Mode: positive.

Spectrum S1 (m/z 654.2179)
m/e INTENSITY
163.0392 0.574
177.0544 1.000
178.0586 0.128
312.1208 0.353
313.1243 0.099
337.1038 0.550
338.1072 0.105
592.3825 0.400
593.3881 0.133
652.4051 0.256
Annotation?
Tentative composition C33H36NO13+. Estimated probability 0.67. RT = 251 s.
Fragment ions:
- 163.0392 = C9H7O3+
- 177.0544 = C10H9O3+
- 312.1208 = C15H20O7+•

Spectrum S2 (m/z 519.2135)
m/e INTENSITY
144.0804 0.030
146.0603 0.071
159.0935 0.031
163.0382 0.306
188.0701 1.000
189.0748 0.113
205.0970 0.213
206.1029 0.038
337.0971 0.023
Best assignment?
Tentative formulas, best first: C29H31N2O7+, score 0.11. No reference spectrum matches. RT = 57 s

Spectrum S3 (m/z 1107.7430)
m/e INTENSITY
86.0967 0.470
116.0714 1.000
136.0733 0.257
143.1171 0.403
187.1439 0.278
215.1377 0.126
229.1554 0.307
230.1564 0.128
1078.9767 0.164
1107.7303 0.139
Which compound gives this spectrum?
By mass alone: 86.0967 C5H12N+. Possible markers: 86.0967 (leucine or isoleucine immonium). No formula scored well. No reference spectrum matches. RT = 320 s

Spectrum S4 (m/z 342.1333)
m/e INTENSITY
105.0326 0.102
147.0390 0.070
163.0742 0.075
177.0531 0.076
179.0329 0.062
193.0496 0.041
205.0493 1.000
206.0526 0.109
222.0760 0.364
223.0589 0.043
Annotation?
[M+H]+ of C19H19NO5, probably O=C1CC(c2ccc(O)cc2)Oc2cc(O)c(C3CCCN3)c(O)c21. Estimated probability 0.75. RT = 267 s.
Fragment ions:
- 105.0326 = C7H5O+ benzoyl
- 163.0742 = C10H11O2+
- 179.0329 = C9H7O4+
- 193.0496 = C10H9O4+
- 205.0493 = C11H9O4+
- 222.0760 = C11H12NO4+
- 223.0589 = C11H11O5+
Chance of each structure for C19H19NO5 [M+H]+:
- O=C1CC(c2ccc(O)cc2)Oc2cc(O)c(C3CCCN3)c(O)c21 75%
- none of these 25%

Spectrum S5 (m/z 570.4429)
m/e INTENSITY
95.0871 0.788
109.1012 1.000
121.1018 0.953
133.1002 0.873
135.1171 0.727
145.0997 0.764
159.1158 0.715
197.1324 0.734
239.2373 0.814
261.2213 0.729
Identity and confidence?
By mass alone: 135.1171 C10H15+, 121.1018 C9H13+, 109.1012 C8H13+. No formula scored well. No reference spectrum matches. RT = 626 s

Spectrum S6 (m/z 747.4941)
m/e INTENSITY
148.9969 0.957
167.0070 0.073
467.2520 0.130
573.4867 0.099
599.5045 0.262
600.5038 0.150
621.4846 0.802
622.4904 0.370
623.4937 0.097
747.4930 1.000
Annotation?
Tentatively CCCCCC=CCC=CCCCCCCCC(=O)OCC(COP(=O)(O)OCC)OC(=O)CCCCCCCC=CCC=CCCCCC or a related isomer (C41H73O8P, [M+Na]+). Estimated probability 0.52. RT = 662 s.
Fragment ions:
- 148.9969 = C2H7NaO4P+
- 167.0070 = C2H9NaO5P+
- 467.2520 = C23H41NaO6P+
- 599.5045 = C39H67O4+
- 747.4930 = C41H73NaO8P+ (precursor)
Chance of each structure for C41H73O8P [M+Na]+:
- CCCCCC=CCC=CCCCCCCCC(=O)OCC(COP(=O)(O)OCC)OC(=O)CCCCCCCC=CCC=CCCCCC 52%
- CCCC=CCC=CCCCCCCCC(=O)OCC(COP(=O)(O)OCC)OC(=O)CCCCCCCCCC=CCC=CCCCCC 7%
- CCCCC=CCC=CCCCCCCCC(=O)OCC(COP(=O)(O)OCC)OC(=O)CCCCCCCC=CCC=CCCCCCC 3%
- none of these 38%

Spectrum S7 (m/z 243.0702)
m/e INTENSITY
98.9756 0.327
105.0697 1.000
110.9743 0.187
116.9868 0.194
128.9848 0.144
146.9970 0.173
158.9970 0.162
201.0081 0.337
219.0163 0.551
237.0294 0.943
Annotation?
By mass alone: 105.0697 C8H9+. No formula scored well. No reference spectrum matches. RT = 189 s

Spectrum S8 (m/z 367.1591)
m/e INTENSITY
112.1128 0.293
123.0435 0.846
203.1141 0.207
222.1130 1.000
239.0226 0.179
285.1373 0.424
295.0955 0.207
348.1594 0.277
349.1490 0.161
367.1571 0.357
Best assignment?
Neutral losses: H2O to 349.1490. No formula scored well. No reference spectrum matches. RT = 224 s

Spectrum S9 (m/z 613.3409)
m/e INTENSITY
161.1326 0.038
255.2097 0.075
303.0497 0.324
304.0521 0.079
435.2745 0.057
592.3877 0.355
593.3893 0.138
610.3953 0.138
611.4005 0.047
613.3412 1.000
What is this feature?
Ion formula C26H54NaO14+; adduct and structure open. This ion alone may not settle the call. RT = 235 s

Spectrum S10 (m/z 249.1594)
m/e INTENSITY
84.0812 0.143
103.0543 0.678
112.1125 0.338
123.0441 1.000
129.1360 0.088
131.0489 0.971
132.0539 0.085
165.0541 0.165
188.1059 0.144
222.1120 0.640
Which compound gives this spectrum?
Tentative formulas, best first: C14H21N2O2+, score 0.83. Top candidate: [M+H]+ of C14H20N2O2. If C14H21N2O2+: assigned ions: 188.1059 C12H14NO+, 131.0489 C9H7O+, 123.0441 C7H7O2+, 112.1125 C7H14N+, 103.0543 C8H7+, 84.0812 C5H10N+. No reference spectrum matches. RT = 207 s

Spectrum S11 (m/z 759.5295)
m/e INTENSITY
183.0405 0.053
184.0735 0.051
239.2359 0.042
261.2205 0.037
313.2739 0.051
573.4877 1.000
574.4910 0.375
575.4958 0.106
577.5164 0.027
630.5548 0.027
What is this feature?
Tentative formulas, best first: C40H76N2O9P+, score 0.08. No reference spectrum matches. RT = 636 s

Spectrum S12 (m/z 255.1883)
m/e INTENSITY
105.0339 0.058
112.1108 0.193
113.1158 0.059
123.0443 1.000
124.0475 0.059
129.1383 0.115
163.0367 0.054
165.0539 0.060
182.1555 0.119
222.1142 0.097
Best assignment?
By mass alone: 129.1383 C7H17N2+. No formula scored well. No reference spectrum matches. RT = 185 s

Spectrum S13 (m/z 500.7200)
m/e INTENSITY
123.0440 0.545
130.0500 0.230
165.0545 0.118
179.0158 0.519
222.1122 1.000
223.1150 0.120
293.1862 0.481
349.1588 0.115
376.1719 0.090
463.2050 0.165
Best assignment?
By mass alone: 130.0500 C5H8NO3+, 123.0440 C7H7O2+. No formula scored well. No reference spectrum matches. RT = 210 s

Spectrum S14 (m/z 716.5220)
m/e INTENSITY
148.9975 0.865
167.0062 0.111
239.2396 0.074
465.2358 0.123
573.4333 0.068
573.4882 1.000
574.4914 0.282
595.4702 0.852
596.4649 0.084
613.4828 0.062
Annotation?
Tentatively CCC=CCC=CCC=CCCCCCCCC(=O)OC(COC(=O)CCCCCCCCCCCCCCC)COP(=O)(O)OCC or a related isomer (C39H71O8P, [M+NH4]+). Estimated probability 0.66. RT = 698 s.
Fragment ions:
- 573.4882 = C37H65O4+
- 595.4702 = C32H68O7P+
- 613.4828 = C39H65O5+
Chance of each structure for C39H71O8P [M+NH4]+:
- CCC=CCC=CCC=CCCCCCCCC(=O)OC(COC(=O)CCCCCCCCCCCCCCC)COP(=O)(O)OCC 66%
- none of these 34%

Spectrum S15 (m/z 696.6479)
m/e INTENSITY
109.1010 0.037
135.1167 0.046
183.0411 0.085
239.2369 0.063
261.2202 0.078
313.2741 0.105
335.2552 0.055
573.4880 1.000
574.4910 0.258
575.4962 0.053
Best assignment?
Tentative composition C43H86NO5+. Some main peaks are unassigned, so the spectrum may be mixed. RT = 680 s

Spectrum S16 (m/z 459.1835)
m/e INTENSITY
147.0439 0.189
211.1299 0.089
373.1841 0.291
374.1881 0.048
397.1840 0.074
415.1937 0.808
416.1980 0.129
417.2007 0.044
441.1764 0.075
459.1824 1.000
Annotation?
Ion C19H32NaO11+, likely [M+Na]+ of C19H32O11; structure open. Estimated probability 0.89. RT = 212 s.
Fragment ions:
- 147.0439 = C9H7O2+
- 211.1299 = C10H20NaO3+
- 373.1841 = C16H30NaO8+
- 397.1840 = C18H30NaO8+
- 415.1937 = C18H32NaO9+
- 459.1824 = C19H32NaO11+ (precursor)

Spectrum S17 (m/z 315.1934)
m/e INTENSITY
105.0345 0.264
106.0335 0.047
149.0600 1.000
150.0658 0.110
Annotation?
[M+Na]+ of C18H28O3; best candidate, uncertain: 2-nonoxyethyl benzoate, CCCCCCCCCOCCOC(=O)c1ccccc1. Estimated probability 0.68. RT = 421 s.
Fragment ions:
- 149.0600 = C9H9O2+
Chance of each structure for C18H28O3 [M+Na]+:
- 2-nonoxyethyl benzoate, CCCCCCCCCOCCOC(=O)c1ccccc1 68%
- none of these 32%

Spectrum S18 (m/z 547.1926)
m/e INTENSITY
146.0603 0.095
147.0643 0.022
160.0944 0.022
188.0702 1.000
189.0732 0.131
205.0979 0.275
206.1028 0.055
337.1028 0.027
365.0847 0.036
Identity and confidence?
Tentative formulas, best first: C27H35N2O6S2+, score 0.08. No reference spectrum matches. RT = 60 s

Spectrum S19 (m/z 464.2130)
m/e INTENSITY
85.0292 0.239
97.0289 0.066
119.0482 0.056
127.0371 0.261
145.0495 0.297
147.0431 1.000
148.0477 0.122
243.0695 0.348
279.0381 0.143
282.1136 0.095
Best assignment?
Ion C20H34NO11+, likely [M+NH4]+ of C20H30O11; structure open. A better scan would help confirm this. Estimated probability 0.90. RT = 189 s.
Fragment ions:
- 85.0292 = C4H5O2+
- 97.0289 = C5H5O2+
- 119.0482 = C8H7O+
- 145.0495 = C6H9O4+
- 147.0431 = C9H7O2+
Chance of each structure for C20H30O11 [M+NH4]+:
- OCC1OC(OCC2OC(OCCc3ccccc3)C(O)C(O)C2O)C(O)C(O)C1O 11%
- Phenethyl sophoroside, OCC1OC(OC2C(OCCc3ccccc3)OC(CO)C(O)C2O)C(O)C(O)C1O 6%
- none of these 83%

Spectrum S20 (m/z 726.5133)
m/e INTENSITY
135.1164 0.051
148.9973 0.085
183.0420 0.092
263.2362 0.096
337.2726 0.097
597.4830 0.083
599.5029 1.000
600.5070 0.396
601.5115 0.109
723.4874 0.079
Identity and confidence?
Tentative composition C41H74O8P+. The selected precursor is its M+1 isotope peak. Estimated probability 0.56. RT = 678 s

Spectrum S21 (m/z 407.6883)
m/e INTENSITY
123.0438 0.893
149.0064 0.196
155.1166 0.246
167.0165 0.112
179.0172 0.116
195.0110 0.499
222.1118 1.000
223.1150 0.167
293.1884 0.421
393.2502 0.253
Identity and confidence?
By mass alone: 123.0438 C7H7O2+. No formula scored well. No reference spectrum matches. RT = 207 s

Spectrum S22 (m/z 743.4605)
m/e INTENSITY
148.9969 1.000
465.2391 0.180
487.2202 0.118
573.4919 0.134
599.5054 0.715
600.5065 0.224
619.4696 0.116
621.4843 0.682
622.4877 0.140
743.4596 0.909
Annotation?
No formula scored well. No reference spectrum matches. RT = 696 s

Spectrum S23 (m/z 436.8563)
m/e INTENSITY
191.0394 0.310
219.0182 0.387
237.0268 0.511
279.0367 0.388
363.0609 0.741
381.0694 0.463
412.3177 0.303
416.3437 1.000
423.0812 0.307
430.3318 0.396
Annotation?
No formula scored well. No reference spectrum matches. RT = 243 s

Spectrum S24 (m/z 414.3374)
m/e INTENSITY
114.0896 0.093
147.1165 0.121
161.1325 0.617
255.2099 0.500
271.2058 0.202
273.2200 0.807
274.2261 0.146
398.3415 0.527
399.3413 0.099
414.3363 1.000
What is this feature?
[M+H]+ of C27H43NO2; best candidate, uncertain: Solasodine, CC1CCC2(NC1)OC1CC3C4CC=C5CC(O)CCC5(C)C4CCC3(C)C1C2C. Estimated probability 0.59. RT = 270 s.
Fragment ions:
- 147.1165 = C11H15+
- 161.1325 = C12H17+
- 255.2099 = C19H27+
- 271.2058 = C19H27O+
- 273.2200 = C19H29O+
- 414.3363 = C27H44NO2+ (precursor)
Chance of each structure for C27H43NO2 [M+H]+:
- Solasodine, CC1CCC2(NC1)OC1CC3C4CC=C5CC(O)CCC5(C)C4CCC3(C)C1C2C 59%
- CC1CCC2(NC1)OC1CC3C4CCC5CCC=C(O)C5(C)C4CCC3(C)C1C2C 3%
- none of these 38%

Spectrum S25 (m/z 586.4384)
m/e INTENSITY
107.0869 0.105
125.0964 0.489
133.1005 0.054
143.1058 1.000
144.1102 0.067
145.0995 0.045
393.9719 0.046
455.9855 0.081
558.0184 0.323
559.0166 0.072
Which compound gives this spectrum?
By mass alone: 133.1005 C10H13+, 125.0964 C8H13O+. No formula scored well. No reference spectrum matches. RT = 634 s

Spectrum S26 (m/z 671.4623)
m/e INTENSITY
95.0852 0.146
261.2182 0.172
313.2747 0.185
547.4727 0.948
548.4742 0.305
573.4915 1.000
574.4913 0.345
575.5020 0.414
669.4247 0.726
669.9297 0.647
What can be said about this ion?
Ion formula C37H68O8P+; adduct and structure open. A better scan would help confirm this. RT = 588 s

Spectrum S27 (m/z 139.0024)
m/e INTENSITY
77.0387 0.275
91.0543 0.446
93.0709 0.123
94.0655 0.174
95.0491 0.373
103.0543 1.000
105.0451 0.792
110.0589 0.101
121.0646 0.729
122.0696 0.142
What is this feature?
Ion formula C6H3O4+; adduct and structure open. A better scan would help confirm this. Some main peaks are unassigned, so the spectrum may be mixed. RT = 21 s

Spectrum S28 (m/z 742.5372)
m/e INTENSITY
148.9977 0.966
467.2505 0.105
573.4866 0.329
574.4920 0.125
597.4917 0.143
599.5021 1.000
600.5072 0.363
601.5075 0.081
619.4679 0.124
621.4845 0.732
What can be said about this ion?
Tentatively CCCCCC=CCC=CCCCCCCCC(=O)OCC(COP(=O)(O)OCC)OC(=O)CCCCCCCC=CCC=CCCCCC or a related isomer (C41H73O8P, [M+NH4]+). Estimated probability 0.62. RT = 683 s.
Fragment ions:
- 573.4866 = C37H65O4+
- 599.5021 = C39H67O4+
- 619.4679 = C34H68O7P+
- 621.4845 = C34H70O7P+
Chance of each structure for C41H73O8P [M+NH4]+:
- CCCCCC=CCC=CCCCCCCCC(=O)OCC(COP(=O)(O)OCC)OC(=O)CCCCCCCC=CCC=CCCCCC 62%
- CCCC=CCC=CCCCCCCCC(=O)OCC(COP(=O)(O)OCC)OC(=O)CCCCCCCCCC=CCC=CCCCCC 3%
- none of these 35%

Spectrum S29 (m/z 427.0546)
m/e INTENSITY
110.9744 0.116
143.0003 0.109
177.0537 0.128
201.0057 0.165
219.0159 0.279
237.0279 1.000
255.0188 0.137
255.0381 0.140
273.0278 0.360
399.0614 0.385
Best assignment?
Probably not a sample metabolite as such: calcium adduct ion, CaC13H22NO10Cl+. Estimated probability 0.57. RT = 67 s

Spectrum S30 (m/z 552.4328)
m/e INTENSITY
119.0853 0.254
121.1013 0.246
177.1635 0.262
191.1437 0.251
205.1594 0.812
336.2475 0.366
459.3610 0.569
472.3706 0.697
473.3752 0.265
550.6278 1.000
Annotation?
By mass alone: 121.1013 C9H13+, 119.0853 C9H11+. No formula scored well. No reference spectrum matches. RT = 729 s

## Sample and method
Source given for the study: food metagenome
Instrument: maXis
Method: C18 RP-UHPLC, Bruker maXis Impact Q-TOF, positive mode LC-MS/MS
Material: food and beverage
Extract: ethanol
Title: Global Foodomics dataset 3500
Keywords: food
MassIVE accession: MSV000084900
